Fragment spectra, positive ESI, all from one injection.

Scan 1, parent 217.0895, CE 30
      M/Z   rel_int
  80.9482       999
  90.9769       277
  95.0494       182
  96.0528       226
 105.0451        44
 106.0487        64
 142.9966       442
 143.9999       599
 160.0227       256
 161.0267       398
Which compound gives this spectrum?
Precursor loses C4H8 to 161.0267. Fragments with one fitting formula: 95.0494 C6H7O+. tR 605 s.

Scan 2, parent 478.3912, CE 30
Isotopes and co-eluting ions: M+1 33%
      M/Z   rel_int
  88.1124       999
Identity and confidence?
Tentative composition C29H52NO4+. Class: Steroids and steroid derivatives. Confidence 0.81. tR 605 s.
Peaks: 88.1124 C5H14N+

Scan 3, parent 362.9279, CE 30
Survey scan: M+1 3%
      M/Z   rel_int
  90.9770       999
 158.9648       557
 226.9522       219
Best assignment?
Probably not a sample metabolite as such: salt cluster ion, C5H5O10Na6+. Confidence 0.94. tR 605 s.

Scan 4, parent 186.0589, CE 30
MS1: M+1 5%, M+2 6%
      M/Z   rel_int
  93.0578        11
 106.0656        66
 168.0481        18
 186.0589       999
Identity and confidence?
Tentative composition C8H12NO2S+. The call may need more than this one scan. Confidence 0.83. tR 606 s.
Peaks: 93.0578 C6H7N+•; 106.0656 C7H8N+ (CH4O2S lost); 168.0481 C8H10NOS+ (H2O lost); 186.0589 precursor

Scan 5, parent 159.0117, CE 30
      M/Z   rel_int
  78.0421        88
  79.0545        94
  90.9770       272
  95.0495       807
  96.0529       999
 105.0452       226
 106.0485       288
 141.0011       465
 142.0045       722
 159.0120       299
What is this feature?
Composition C6H7O3S+; not identified further. Some main peaks are unassigned, so the spectrum may be mixed. The spectrum may be mixed. tR 606 s.

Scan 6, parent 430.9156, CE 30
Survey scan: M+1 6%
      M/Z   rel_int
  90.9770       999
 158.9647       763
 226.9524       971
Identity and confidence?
Probably not a sample metabolite as such: salt cluster ion, C6H6O12Na7+. Confidence 0.84. tR 606 s.

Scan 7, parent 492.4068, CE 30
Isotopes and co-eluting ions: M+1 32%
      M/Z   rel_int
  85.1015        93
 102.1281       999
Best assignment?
Tentative composition C30H54NO4+. Confidence 0.69. tR 607 s.
Peaks: 85.1015 C6H13+; 102.1281 C6H16N+

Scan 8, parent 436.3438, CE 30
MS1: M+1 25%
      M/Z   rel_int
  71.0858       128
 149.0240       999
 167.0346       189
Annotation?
Likely formula C26H42O4 ([M+NH4]+, ion C26H46NO4+). Class: Benzene and substituted derivatives. Confidence 0.93. tR 607 s.
Peaks: 71.0858 C5H11+; 149.0240 C8H5O3+; 167.0346 C8H7O4+
Chance of each structure for C26H42O4 [M+NH4]+: Dinonyl phthalate, CCCCCCCCCOC(=O)c1ccccc1C(=O)OCCCCCCCCC 0.11; Octyl decyl phthalate, CCCCCCCCCCOC(=O)c1ccccc1C(=O)OCCCCCCCC 0.05; 1-O-heptyl 2-O-undecyl benzene-1,2-dicarboxylate, CCCCCCCCCCCOC(=O)c1ccccc1C(=O)OCCCCCCC 0.04; bis(2-ethylheptyl) benzene-1,2-dicarboxylate, CCCCCC(CC)COC(=O)c1ccccc1C(=O)OCC(CC)CCCCC 0.03; none of these 0.77

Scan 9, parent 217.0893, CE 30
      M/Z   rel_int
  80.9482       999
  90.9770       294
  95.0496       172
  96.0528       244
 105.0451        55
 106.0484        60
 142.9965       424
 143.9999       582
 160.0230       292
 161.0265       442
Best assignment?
Precursor loses C4H8 to 161.0265. Fragments with one fitting formula: 95.0496 C6H7O+. tR 608 s.

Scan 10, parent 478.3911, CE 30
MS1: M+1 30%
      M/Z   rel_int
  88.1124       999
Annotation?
Tentative composition C29H52NO4+. Confidence 0.81. tR 608 s.
Peaks: 88.1124 C5H14N+

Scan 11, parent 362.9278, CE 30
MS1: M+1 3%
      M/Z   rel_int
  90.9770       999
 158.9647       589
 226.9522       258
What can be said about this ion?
Reads as inorganic or metal-containing ion. Confidence 0.80. tR 608 s.

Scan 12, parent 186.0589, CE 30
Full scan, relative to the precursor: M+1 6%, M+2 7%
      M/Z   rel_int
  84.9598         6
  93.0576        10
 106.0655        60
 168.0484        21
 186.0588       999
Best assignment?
Tentative composition C8H12NO2S+. The call may need more than this one scan. Confidence 0.84. tR 608 s.
Peaks: 93.0576 C6H7N+•; 106.0655 C7H8N+ (CH4O2S lost); 168.0484 C8H10NOS+ (H2O lost); 186.0588 precursor

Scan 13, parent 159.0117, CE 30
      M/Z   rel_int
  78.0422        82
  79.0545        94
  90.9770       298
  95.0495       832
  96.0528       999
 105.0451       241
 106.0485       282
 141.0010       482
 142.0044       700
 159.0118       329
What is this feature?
Composition C6H7O3S+; not identified further. Some main peaks are unassigned, so the spectrum may be mixed. The spectrum may be mixed. tR 609 s.

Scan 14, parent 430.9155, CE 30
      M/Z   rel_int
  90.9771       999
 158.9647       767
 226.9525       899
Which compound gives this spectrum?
Probably not a sample metabolite as such: salt cluster ion, C6H6O12Na7+. Confidence 0.84. tR 609 s.

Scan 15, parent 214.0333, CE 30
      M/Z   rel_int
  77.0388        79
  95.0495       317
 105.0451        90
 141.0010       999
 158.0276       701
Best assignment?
Unknown. The spectrum may be mixed. tR 609 s.

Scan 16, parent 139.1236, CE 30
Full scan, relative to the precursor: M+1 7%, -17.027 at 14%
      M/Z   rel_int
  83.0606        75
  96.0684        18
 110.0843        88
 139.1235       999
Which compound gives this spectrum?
Composition C8H15N2+; not identified further. Confidence 1.00. tR 609 s.
Peaks: 83.0606 C4H7N2+ (C4H8 lost); 139.1235 precursor
Chance of each structure: C4mim, CCCCn1cc[n+](C)c1 as [M]+ 0.20; 5-butan-2-yl-2-methyl-1H-imidazole, CCC(C)c1cnc(C)[nH]1 as [M+H]+ 0.09; 5-butan-2-yl-1-methylimidazole, CCC(C)c1cncn1C as [M+H]+ 0.05; none of these 0.66

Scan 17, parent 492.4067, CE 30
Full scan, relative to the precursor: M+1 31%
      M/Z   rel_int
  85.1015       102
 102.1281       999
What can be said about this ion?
Tentative composition C30H54NO4+. Confidence 0.81. tR 609 s.
Peaks: 85.1015 C6H13+

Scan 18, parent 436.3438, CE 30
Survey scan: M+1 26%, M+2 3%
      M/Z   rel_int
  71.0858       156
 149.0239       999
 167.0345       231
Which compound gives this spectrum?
Likely formula C26H42O4 ([M+NH4]+, ion C26H46NO4+). Confidence 0.93. tR 609 s.
Peaks: 71.0858 C5H11+; 149.0239 C8H5O3+; 167.0345 C8H7O4+
Chance of each structure for C26H42O4 [M+NH4]+: Dinonyl phthalate, CCCCCCCCCOC(=O)c1ccccc1C(=O)OCCCCCCCCC 0.11; Octyl decyl phthalate, CCCCCCCCCCOC(=O)c1ccccc1C(=O)OCCCCCCCC 0.05; 1-O-heptyl 2-O-undecyl benzene-1,2-dicarboxylate, CCCCCCCCCCCOC(=O)c1ccccc1C(=O)OCCCCCCC 0.04; bis(2-ethylheptyl) benzene-1,2-dicarboxylate, CCCCCC(CC)COC(=O)c1ccccc1C(=O)OCC(CC)CCCCC 0.03; none of these 0.77

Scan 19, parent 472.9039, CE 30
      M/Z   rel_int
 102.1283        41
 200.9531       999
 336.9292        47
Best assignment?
Reads as inorganic or metal-containing ion. This scan alone may not settle the call. Confidence 0.78. tR 610 s.

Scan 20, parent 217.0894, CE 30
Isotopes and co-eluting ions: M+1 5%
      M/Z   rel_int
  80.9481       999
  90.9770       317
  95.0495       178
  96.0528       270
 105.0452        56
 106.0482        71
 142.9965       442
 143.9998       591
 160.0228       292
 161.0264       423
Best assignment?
Precursor loses C4H8 to 161.0264. Fragments with one fitting formula: 95.0495 C6H7O+. tR 610 s.

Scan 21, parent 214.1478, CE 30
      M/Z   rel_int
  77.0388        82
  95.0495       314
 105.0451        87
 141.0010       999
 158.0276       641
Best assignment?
No confident match or formula. The spectrum may be mixed. tR 611 s.

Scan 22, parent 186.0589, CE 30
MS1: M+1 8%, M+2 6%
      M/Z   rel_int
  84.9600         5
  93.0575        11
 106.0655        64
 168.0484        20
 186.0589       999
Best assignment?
Tentative composition C8H12NO2S+. The call may need more than this one scan. Confidence 0.81. tR 611 s.
Peaks: 93.0575 C6H7N+•; 106.0655 C7H8N+ (CH4O2S lost); 168.0484 C8H10NOS+ (H2O lost); 186.0589 precursor

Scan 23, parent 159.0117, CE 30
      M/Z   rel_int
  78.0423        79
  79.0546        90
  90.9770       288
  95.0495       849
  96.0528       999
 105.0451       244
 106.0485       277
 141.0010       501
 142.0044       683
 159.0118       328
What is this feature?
Composition C6H7O3S+; not identified further. Some main peaks are unassigned, so the spectrum may be mixed. The spectrum may be mixed. tR 611 s.

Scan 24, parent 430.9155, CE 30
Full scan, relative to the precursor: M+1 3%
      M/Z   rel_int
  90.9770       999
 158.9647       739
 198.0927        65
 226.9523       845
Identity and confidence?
Probably not a sample metabolite as such: salt cluster ion, C6H6O12Na7+. Confidence 0.84. tR 612 s.

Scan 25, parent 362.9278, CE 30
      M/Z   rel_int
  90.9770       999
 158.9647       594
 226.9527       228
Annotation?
Probably not a sample metabolite as such: salt cluster ion, C5H5O10Na6+. Confidence 0.94. tR 612 s.

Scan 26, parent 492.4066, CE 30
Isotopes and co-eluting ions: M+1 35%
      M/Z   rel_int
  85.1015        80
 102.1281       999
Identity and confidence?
Tentative composition C30H54NO4+. Confidence 0.81. tR 612 s.
Peaks: 85.1015 C6H13+

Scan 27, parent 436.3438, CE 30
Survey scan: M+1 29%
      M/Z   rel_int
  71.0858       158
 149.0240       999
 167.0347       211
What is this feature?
Likely formula C26H42O4 ([M+NH4]+, ion C26H46NO4+). Confidence 0.93. tR 612 s.
Peaks: 71.0858 C5H11+; 149.0240 C8H5O3+; 167.0347 C8H7O4+
Chance of each structure for C26H42O4 [M+NH4]+: Dinonyl phthalate, CCCCCCCCCOC(=O)c1ccccc1C(=O)OCCCCCCCCC 0.11; Octyl decyl phthalate, CCCCCCCCCCOC(=O)c1ccccc1C(=O)OCCCCCCCC 0.05; 1-O-heptyl 2-O-undecyl benzene-1,2-dicarboxylate, CCCCCCCCCCCOC(=O)c1ccccc1C(=O)OCCCCCCC 0.04; bis(2-ethylheptyl) benzene-1,2-dicarboxylate, CCCCCC(CC)COC(=O)c1ccccc1C(=O)OCC(CC)CCCCC 0.03; none of these 0.77

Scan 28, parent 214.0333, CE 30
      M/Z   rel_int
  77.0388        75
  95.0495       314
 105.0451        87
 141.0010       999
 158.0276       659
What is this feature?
No confident match or formula. The spectrum may be mixed. tR 613 s.

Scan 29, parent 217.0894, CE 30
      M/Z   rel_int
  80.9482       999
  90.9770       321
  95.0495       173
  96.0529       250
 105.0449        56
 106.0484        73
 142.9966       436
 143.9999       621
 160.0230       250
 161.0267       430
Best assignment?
Precursor loses C4H8 to 161.0267. Fragments with one fitting formula: 95.0495 C6H7O+. The spectrum may be mixed. tR 613 s.

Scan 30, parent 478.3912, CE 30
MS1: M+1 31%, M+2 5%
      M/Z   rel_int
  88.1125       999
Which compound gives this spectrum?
Tentative composition C29H52NO4+. Confidence 0.81. tR 613 s.
Peaks: 88.1125 C5H14N+

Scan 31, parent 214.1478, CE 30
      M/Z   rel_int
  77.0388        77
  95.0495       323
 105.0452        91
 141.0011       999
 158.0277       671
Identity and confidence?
Not annotated. The spectrum may be mixed. tR 613 s.

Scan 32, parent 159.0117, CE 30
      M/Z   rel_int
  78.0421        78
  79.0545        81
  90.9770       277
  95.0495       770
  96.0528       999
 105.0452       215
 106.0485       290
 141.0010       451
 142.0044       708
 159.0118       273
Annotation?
Composition C6H7O3S+; not identified further. Some main peaks are unassigned, so the spectrum may be mixed. The spectrum may be mixed. tR 614 s.

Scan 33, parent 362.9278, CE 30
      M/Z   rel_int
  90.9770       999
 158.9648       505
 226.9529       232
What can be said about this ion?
Reads as inorganic or metal-containing ion. Confidence 0.80. tR 614 s.

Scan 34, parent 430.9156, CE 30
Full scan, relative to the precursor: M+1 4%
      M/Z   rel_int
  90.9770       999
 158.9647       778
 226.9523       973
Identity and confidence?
Reads as inorganic or metal-containing ion. Confidence 0.80. tR 614 s.

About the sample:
Organism or sample type: Homo sapiens
Acquired on: Thermo Q Exactive Plus Orbitrap
This injection: material: jejunum lumen supernatant; time: time point 12; method: CSH, positive mode; factor: Time point 12
Data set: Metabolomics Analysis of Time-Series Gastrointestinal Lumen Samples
